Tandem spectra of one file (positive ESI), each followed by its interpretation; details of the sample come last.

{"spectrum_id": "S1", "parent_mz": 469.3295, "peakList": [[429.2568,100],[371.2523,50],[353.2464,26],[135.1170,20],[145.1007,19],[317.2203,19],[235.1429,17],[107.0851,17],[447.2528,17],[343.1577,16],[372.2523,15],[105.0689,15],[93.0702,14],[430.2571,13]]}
Fragments: 353.2464 C24H33O2+, 135.1170 C10H15+. Ion formula probably C30H45O4+. Much of the strong signal is not assigned to this ion. Retention 307 s.

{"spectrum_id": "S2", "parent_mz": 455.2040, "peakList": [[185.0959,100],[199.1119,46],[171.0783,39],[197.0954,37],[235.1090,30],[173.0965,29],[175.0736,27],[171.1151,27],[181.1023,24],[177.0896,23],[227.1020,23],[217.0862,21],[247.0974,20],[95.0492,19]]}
Ion formula C26H31O7+; adduct and structure open. This scan alone may not settle the call. Retention 308 s.

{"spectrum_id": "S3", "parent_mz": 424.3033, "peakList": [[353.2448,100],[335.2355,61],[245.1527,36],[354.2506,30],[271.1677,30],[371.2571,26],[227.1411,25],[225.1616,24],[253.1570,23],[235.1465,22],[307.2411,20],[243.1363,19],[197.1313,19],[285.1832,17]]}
Peaks explained: 371.2571 C24H35O3+, 353.2448 C24H33O2+, 335.2355 C24H31O+. [M+NH4]+ of C24H38O5; best candidate, uncertain: 7-Ketodeoxycholic acid, CC(CCC(=O)O)C1CCC2C3C(=O)CC4CC(O)CCC4(C)C3CC(O)C12C. Class: Steroids and steroid derivatives. Retention 309 s.
Candidates for C24H38O5 [M+NH4]+, with the chance of each: 7-Ketodeoxycholic acid, CC(CCC(=O)O)C1CCC2C3C(=O)CC4CC(O)CCC4(C)C3CC(O)C12C: 0.65 | something else: 0.35

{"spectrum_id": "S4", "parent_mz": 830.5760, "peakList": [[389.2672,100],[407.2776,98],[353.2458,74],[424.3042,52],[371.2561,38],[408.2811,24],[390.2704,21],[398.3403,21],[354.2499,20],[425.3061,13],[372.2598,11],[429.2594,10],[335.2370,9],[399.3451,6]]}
Ion formula probably C48H80NO10+. This ion alone may not settle the call. Retention 309 s.

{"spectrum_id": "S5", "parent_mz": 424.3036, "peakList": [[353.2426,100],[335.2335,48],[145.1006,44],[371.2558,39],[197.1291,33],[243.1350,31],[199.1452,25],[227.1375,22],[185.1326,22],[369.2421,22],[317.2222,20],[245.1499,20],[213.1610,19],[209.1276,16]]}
Main product ions: 335.2335 C24H31O+, 145.1006 C11H13+. Ion formula C24H42NO5+; adduct and structure open. Much of the strong signal is not assigned to this ion. Retention 312 s.

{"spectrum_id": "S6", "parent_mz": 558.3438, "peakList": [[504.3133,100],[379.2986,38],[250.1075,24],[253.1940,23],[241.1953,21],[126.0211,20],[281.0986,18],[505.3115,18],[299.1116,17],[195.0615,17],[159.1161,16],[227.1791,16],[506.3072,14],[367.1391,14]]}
Main product ions: 504.3133 C29H46NO4S+, 281.0986 C18H17OS+, 253.1940 C19H25+, 250.1075 C13H16NO4+, 241.1953 C18H25+, 126.0211 C2H8NO3S+. C29H52NO7S+; most likely C29H51NO7S as [M+H]+. No structure assigned. Class: Steroids and steroid derivatives. Retention 313 s.
Candidates for C29H51NO7S [M+H]+, with the chance of each: CC(CCCC(C)C1CCC2C3C(O)CC4CC(O)CCC4(C)C3CC(O)C12C)C(=O)NCCS(=O)(=O)O: 0.36 | CC(CCCC(C)C1CCC2C3C(O)CC4CC(O)CC(O)C4(C)C3CCC12C)C(=O)NCCS(=O)(=O)O: 0.07 | CC(C)C(CS(=O)(=O)O)NC(=O)CCC(C)C1CCC2C3C(O)CC4CC(O)CCC4(C)C3CC(O)C12C: 0.06 | something else: 0.51

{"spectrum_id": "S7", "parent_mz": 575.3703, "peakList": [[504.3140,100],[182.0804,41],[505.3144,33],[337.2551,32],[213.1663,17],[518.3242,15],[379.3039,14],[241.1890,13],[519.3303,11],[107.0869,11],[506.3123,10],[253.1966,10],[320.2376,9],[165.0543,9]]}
Assigned ions: 504.3140 C29H46NO4S+, 379.3039 C20H43O6+, 213.1663 C13H25S+, 182.0804 C9H12NO3+. [M+NH4]+ of C29H51NO7S; a weak lead is CC(CCCC(C)C1CCC2C3C(O)CC4CC(O)CCC4(C)C3CC(O)C12C)C(=O)NCCS(=O)(=O)O or something close to it. Class: Steroids and steroid derivatives. Retention 314 s.
Candidates for C29H51NO7S [M+NH4]+, with the chance of each: CC(CCCC(C)C1CCC2C3C(O)CC4CC(O)CCC4(C)C3CC(O)C12C)C(=O)NCCS(=O)(=O)O: 0.25 | COC1CC2CCC(C(O)CC3CC(O)CCC32C)C2CCC(C(C)CCC(=O)NCCS(=O)(=O)O)C12C: 0.11 | CC(CCCC(C)C1CCC2C3C(O)CC4CC(O)CC(O)C4(C)C3CCC12C)C(=O)NCCS(=O)(=O)O: 0.05 | CC(C)C(CS(=O)(=O)O)NC(=O)CCC(C)C1CCC2C3C(O)CC4CC(O)CCC4(C)C3CC(O)C12C: 0.05 | something else: 0.54

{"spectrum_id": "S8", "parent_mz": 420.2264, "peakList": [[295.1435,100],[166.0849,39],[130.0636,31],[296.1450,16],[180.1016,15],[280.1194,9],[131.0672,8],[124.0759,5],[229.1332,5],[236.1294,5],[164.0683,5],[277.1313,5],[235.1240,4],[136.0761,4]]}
Fragments: 295.1435 C18H19N2O2+, 180.1016 C10H14NO2+, 166.0849 C9H12NO2+, 130.0636 C9H8N+. Ion formula probably C25H30N3O3+. Retention 320 s.

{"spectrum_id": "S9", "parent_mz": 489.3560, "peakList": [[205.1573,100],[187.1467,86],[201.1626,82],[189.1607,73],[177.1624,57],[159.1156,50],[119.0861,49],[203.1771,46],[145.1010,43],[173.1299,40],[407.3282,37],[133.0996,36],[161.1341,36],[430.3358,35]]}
Main product ions: 205.1573 C14H21O+, 201.1626 C15H21+, 187.1467 C14H19+, 177.1624 C13H21+. Likely euscaphic acid, CC1CCC2(C(=O)O)CCC3(C)C(=CCC4C5(C)CC(O)C(O)C(C)(C)C5CCC43C)C2C1(C)O or a close isomer (C30H48O5, [M+H]+). Class: Prenol lipids. Retention 322 s.
Candidates for C30H48O5 [M+H]+, with the chance of each: euscaphic acid, CC1CCC2(C(=O)O)CCC3(C)C(=CCC4C5(C)CC(O)C(O)C(C)(C)C5CCC43C)C2C1(C)O: 0.47 | arjunic acid, CC1(C)CCC2(C(=O)O)CCC3(C)C(=CCC4C5(C)CC(O)C(O)C(C)(C)C5CCC43C)C2C1O: 0.07 | CC(C(=O)O)C1(O)CCC2C3=CCC4C5(C)CC(O)C(O)C(C)(C)C5CCC4(C)C3(C)CCC21C: 0.04 | CC1(C)CCC2(C(=O)O)CCC3(C)C(=CCC4C5(C)CC(O)C(O)C(C)(C)C5CCC43C)C2(O)C1: 0.04 | something else: 0.38

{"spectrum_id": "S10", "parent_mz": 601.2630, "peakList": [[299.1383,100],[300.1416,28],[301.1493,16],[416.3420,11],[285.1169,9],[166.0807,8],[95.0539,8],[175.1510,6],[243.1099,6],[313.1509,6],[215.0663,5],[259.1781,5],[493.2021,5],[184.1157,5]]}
C33H37N4O7+; most likely C33H36N4O7 as [M+H]+. No structure assigned. Class: Tetrapyrroles and derivatives. This scan alone may not settle the call. Retention 325 s.

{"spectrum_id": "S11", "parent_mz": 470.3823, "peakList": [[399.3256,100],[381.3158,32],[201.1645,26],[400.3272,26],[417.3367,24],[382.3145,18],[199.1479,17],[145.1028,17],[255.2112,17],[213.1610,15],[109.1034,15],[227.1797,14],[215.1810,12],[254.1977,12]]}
Peaks explained: 399.3256 C27H43O2+, 199.1479 C15H19+. Likely 5beta-Bufol, CC(CCCC(C)(O)CO)C1CCC2C3C(O)CC4CC(O)CCC4(C)C3CC(O)C12C or a close isomer (C27H48O5, [M+NH4]+). Retention 331 s.

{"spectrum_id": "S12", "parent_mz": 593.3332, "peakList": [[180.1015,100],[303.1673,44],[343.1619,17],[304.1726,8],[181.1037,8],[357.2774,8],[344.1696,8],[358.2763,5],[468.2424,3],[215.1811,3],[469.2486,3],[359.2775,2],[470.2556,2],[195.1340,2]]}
Main product ions: 357.2774 C24H37O2+, 343.1619 C19H23N2O4+, 303.1673 C17H23N2O3+, 180.1015 C10H14NO2+. [M+H]+ of C33H44N4O6; best candidate, uncertain: Urobilinogen, CCC1=C(C)C(Cc2[nH]c(Cc3[nH]c(CC4NC(=O)C(C)=C4CC)c(C)c3CCC(=O)O)c(CCC(=O)O)c2C)NC1=O. Class: Tetrapyrroles and derivatives. Retention 339 s.
Candidates for C33H44N4O6 [M+H]+, with the chance of each: Urobilinogen, CCC1=C(C)C(Cc2[nH]c(Cc3[nH]c(CC4NC(=O)C(C)=C4CC)c(C)c3CCC(=O)O)c(CCC(=O)O)c2C)NC1=O: 0.63 | CCC1=C(C)C(Cc2[nH]c(Cc3[nH]c(CC4NC(=O)C(CC)=C4C)c(C)c3CCC(=O)O)c(CCC(=O)O)c2C)NC1=O: 0.06 | something else: 0.31

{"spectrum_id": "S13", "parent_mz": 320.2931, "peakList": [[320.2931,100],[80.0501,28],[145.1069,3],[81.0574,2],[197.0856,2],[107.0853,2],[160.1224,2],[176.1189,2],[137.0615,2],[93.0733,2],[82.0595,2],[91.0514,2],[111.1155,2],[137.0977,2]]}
Small ions: 111.1155 C8H15+, 107.0853 C8H11+. Retention 339 s.

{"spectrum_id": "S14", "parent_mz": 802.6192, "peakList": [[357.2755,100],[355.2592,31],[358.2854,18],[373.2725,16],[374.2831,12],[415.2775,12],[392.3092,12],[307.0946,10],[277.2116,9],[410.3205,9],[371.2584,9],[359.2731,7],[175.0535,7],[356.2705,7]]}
Ion formula probably C48H84NO8+. This ion alone may not settle the call. Retention 340 s.

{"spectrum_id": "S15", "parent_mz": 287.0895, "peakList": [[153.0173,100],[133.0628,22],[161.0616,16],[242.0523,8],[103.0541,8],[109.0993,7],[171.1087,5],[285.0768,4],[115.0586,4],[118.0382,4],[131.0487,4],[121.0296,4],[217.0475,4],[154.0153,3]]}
Likely isosakuranetin, COc1ccc(C2CC(=O)c3c(O)cc(O)cc3O2)cc1 (C16H14O5, [M+H]+). Class: Flavonoids. This scan alone may not settle the call. Retention 341 s.
Candidates for C16H14O5 [M+H]+, with the chance of each: isosakuranetin, COc1ccc(C2CC(=O)c3c(O)cc(O)cc3O2)cc1: 0.82 | something else: 0.18

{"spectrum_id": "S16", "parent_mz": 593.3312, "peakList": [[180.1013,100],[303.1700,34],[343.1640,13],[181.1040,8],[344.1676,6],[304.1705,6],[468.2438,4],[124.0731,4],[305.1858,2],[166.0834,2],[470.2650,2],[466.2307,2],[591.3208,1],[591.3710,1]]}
Assigned ions: 343.1640 C19H23N2O4+, 303.1700 C17H23N2O3+, 180.1013 C10H14NO2+. [M+H]+ of C33H44N4O6; best candidate, uncertain: Urobilinogen, CCC1=C(C)C(Cc2[nH]c(Cc3[nH]c(CC4NC(=O)C(C)=C4CC)c(C)c3CCC(=O)O)c(CCC(=O)O)c2C)NC1=O. Class: Tetrapyrroles and derivatives. Retention 341 s.
Candidates for C33H44N4O6 [M+H]+, with the chance of each: Urobilinogen, CCC1=C(C)C(Cc2[nH]c(Cc3[nH]c(CC4NC(=O)C(C)=C4CC)c(C)c3CCC(=O)O)c(CCC(=O)O)c2C)NC1=O: 0.65 | CCC1=C(C)C(Cc2[nH]c(Cc3[nH]c(CC4NC(=O)C(CC)=C4C)c(C)c3CCC(=O)O)c(CCC(=O)O)c2C)NC1=O: 0.06 | something else: 0.29

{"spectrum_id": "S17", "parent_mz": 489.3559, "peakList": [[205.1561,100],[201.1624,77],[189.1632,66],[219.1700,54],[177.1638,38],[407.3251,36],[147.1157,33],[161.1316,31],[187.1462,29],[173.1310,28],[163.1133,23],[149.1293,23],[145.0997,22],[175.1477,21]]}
Assigned ions: 201.1624 C15H21+, 189.1632 C14H21+, 187.1462 C14H19+, 177.1638 C13H21+, 161.1316 C12H17+, 147.1157 C11H15+. Ion formula C30H49O5+; adduct and structure open. Class: Prenol lipids. Retention 342 s.

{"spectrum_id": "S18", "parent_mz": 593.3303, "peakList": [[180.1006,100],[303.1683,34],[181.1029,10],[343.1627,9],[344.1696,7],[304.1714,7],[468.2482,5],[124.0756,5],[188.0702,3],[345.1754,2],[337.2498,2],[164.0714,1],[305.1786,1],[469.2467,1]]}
Fragments: 343.1627 C19H23N2O4+, 303.1683 C17H23N2O3+, 180.1006 C10H14NO2+, 124.0756 C7H10NO+. [M+H]+ of C33H44N4O6; best candidate, uncertain: Urobilinogen, CCC1=C(C)C(Cc2[nH]c(Cc3[nH]c(CC4NC(=O)C(C)=C4CC)c(C)c3CCC(=O)O)c(CCC(=O)O)c2C)NC1=O. Class: Tetrapyrroles and derivatives. Retention 344 s.
Candidates for C33H44N4O6 [M+H]+, with the chance of each: Urobilinogen, CCC1=C(C)C(Cc2[nH]c(Cc3[nH]c(CC4NC(=O)C(C)=C4CC)c(C)c3CCC(=O)O)c(CCC(=O)O)c2C)NC1=O: 0.65 | CCC1=C(C)C(Cc2[nH]c(Cc3[nH]c(CC4NC(=O)C(CC)=C4C)c(C)c3CCC(=O)O)c(CCC(=O)O)c2C)NC1=O: 0.06 | something else: 0.29

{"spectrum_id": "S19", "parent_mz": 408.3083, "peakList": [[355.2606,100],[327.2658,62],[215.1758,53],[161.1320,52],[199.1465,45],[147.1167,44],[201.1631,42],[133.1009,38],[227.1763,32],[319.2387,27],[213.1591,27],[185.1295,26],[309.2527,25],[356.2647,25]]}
Fragment formulas: 355.2606 C24H35O2+, 327.2658 C23H35O+, 161.1320 C12H17+. [M+NH4]+ of C24H38O4; best candidate, uncertain: 12-Ketolithocholic acid, CC(CCC(=O)O)C1CCC2C3CCC4CC(O)CCC4(C)C3CC(=O)C12C. Class: Steroids and steroid derivatives. Retention 345 s.
Candidates for C24H38O4 [M+NH4]+, with the chance of each: 12-Ketolithocholic acid, CC(CCC(=O)O)C1CCC2C3CCC4CC(O)CCC4(C)C3CC(=O)C12C: 0.52 | 7beta-Hydroxy-12-oxo-5beta-cholan-24-oic Acid, CC(CCC(=O)O)C1CCC2C3C(O)CC4CCCCC4(C)C3CC(=O)C12C: 0.07 | 3a,7k-chenodeoxy-cholic-acid, CC(CCC(=O)O)C1CCC2C3C(=O)CC4CC(O)CCC4(C)C3CCC12C: 0.06 | something else: 0.35

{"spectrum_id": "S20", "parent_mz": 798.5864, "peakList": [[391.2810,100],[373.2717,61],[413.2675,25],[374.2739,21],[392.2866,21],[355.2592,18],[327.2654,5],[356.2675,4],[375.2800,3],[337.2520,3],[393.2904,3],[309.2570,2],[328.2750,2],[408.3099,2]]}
Ion formula probably C48H80NO8+. This ion alone may not settle the call. Retention 345 s.

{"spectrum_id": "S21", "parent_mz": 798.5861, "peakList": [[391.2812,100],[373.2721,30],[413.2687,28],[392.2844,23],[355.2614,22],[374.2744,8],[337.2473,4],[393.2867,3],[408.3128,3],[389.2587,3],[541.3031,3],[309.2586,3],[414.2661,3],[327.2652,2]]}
Ion formula probably C48H80NO8+. This ion alone may not settle the call. Retention 347 s.

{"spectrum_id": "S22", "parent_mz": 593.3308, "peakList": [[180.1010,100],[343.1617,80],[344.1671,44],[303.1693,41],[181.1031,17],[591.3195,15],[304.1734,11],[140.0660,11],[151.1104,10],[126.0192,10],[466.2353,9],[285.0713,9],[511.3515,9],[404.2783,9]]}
Peaks explained: 466.2353 C31H32NO3+, 404.2783 C24H38NO4+, 343.1617 C19H23N2O4+, 303.1693 C17H23N2O3+, 180.1010 C10H14NO2+, 151.1104 C10H15O+. [M+H]+ of C33H44N4O6; best candidate, uncertain: Urobilinogen, CCC1=C(C)C(Cc2[nH]c(Cc3[nH]c(CC4NC(=O)C(C)=C4CC)c(C)c3CCC(=O)O)c(CCC(=O)O)c2C)NC1=O. Class: Tetrapyrroles and derivatives. Retention 347 s.
Candidates for C33H44N4O6 [M+H]+, with the chance of each: Urobilinogen, CCC1=C(C)C(Cc2[nH]c(Cc3[nH]c(CC4NC(=O)C(C)=C4CC)c(C)c3CCC(=O)O)c(CCC(=O)O)c2C)NC1=O: 0.51 | CCC1=C(C)C(Cc2[nH]c(Cc3[nH]c(CC4NC(=O)C(CC)=C4C)c(C)c3CCC(=O)O)c(CCC(=O)O)c2C)NC1=O: 0.07 | something else: 0.42

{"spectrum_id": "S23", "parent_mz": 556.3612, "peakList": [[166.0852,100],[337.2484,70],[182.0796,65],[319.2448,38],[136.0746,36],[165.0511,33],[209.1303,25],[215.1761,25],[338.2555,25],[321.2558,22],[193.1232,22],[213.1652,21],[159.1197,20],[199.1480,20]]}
Likely Tyr-DCA, CC(CCC(=O)NC(Cc1ccc(O)cc1)C(=O)O)C1CCC2C3CCC4CC(O)CCC4(C)C3CC(O)C12C or a close isomer (C33H49NO6, [M+H]+). Class: Steroids and steroid derivatives. This scan alone may not settle the call. Retention 348 s.
Candidates for C33H49NO6 [M+H]+, with the chance of each: Tyr-DCA, CC(CCC(=O)NC(Cc1ccc(O)cc1)C(=O)O)C1CCC2C3CCC4CC(O)CCC4(C)C3CC(O)C12C: 0.44 | Tyr-CDCA, CC(CCC(=O)NC(Cc1ccc(O)cc1)C(=O)O)C1CCC2C3C(O)CC4CC(O)CCC4(C)C3CCC12C: 0.10 | something else: 0.46

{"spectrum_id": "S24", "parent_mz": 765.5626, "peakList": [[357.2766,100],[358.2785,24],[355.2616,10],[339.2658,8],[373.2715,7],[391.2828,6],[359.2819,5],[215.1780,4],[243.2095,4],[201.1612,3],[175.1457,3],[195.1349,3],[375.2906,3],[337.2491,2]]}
Ion formula probably C48H77O7+. This scan alone may not settle the call. Retention 350 s.

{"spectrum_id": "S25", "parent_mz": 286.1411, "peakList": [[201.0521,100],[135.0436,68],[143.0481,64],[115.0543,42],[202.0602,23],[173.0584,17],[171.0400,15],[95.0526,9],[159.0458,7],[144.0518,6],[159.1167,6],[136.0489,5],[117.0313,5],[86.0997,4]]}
Ion formula probably C17H20NO3+. This scan alone may not settle the call. Retention 351 s.

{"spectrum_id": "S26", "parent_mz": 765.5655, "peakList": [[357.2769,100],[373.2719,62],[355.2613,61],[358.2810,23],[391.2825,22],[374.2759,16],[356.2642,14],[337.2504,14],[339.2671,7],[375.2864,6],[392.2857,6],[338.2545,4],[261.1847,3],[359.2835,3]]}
Fragments: 373.2719 C24H37O3+, 357.2769 C24H37O2+. Ion formula probably C48H77O7+. Retention 352 s.

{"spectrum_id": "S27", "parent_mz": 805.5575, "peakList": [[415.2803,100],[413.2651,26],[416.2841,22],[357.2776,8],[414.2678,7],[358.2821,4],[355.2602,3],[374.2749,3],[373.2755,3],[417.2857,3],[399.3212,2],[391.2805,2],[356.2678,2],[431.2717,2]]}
Ion formula probably C48H78NaO8+. Class: Steroids and steroid derivatives. Retention 352 s.
Candidates for C48H78O8 [M+Na]+, with the chance of each: CC(CCC(=O)OC1CCC2(C)C(C1)CC(O)C1C2CC(O)C2(C)C(C(C)CCC(=O)O)CCC12)C1CCC2C3CCC4CC(O)CCC4(C)C3CC(O)C12C: 0.13 | CC(CCC(=O)OC1CCC2(C)C(C1)CC(O)C1C2CC(O)C2(C)C(C(C)CCC(=O)O)CCC12)C1CCC2C3C(O)CC4CC(O)CCC4(C)C3CCC12C: 0.11 | something else: 0.76

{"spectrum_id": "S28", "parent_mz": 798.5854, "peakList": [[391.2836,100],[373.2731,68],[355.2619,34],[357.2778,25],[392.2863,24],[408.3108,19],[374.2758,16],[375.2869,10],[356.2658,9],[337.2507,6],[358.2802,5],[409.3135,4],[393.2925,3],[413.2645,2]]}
Ion formula probably C48H80NO8+. This ion alone may not settle the call. Retention 353 s.

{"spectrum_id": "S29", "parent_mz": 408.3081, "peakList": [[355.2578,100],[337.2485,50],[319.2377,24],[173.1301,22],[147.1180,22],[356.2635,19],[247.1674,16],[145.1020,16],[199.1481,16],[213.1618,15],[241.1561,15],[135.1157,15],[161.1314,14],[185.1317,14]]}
Ion formula C24H42NO4+; adduct and structure open. This scan alone may not settle the call. Much of the strong signal is not assigned to this ion. Retention 353 s.

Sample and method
The study covers: Homo sapiens, Bacteria
MS platform: Orbitrap Fusion
Preparation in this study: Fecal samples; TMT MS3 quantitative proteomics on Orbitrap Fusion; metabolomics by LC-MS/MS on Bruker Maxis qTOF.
Dataset: UC Severity Multiomics MSV000082094
